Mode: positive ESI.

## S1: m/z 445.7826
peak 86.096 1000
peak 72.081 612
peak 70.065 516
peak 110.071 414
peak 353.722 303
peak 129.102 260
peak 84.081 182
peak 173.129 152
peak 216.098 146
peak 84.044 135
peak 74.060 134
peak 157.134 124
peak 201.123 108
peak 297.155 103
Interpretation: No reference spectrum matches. No confident formula. Small ions: 173.129 C8H17N2O2+, 157.134 C8H17N2O+, 129.102 C6H13N2O+, 110.071 C5H8N3+, 86.096 C5H12N+, 84.081 C5H10N+, 84.044 C4H6NO+, 74.060 C3H8NO+, 72.081 C4H10N+, 70.065 C4H8N+. RT = 3.7 min

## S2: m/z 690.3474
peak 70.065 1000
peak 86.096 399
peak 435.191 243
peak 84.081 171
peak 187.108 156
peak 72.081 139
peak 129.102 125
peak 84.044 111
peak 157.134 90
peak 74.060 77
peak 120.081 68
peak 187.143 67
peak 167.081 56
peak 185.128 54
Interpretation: Ion C29H52N7O10S+, likely [M+H]+ of C29H51N7O10S; structure open. Class: Polypeptides. A better scan would help confirm this. RT = 3.9 min.
Assigned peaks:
- 70.065 = C4H8N+
- 72.081 = C4H10N+
- 74.060 = C3H8NO+
- 84.044 = C4H6NO+
- 84.081 = C5H10N+
- 86.096 = C5H12N+
- 120.081 = C8H10N+
- 129.102 = C6H13N2O+
- 157.134 = C8H17N2O+
- 167.081 = C8H11N2O2+
- 185.128 = C9H17N2O2+
- 187.108 = C8H15N2O3+
- 187.143 = C9H19N2O2+
- 435.191 = C17H31N4O7S+

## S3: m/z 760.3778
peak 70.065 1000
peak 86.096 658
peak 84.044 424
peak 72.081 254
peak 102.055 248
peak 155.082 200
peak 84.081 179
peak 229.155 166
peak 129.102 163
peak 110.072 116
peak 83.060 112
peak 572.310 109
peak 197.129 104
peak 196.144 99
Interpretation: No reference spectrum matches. No confident formula. Small ions: 155.082 C7H11N2O2+, 129.102 C6H13N2O+, 110.072 C5H8N3+, 102.055 C4H8NO2+, 86.096 C5H12N+, 84.081 C5H10N+, 84.044 C4H6NO+, 83.060 C4H7N2+, 72.081 C4H10N+, 70.065 C4H8N+. RT = 3.9 min

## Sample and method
Source: Mus musculus
Instrument: Q Exactive
Study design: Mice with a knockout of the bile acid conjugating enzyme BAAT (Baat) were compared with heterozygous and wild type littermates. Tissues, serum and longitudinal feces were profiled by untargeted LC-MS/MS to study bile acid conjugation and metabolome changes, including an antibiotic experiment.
Sample metadata: material: cecum; extract: 70% methanol
Title: BAAT knockout mouse metabolome
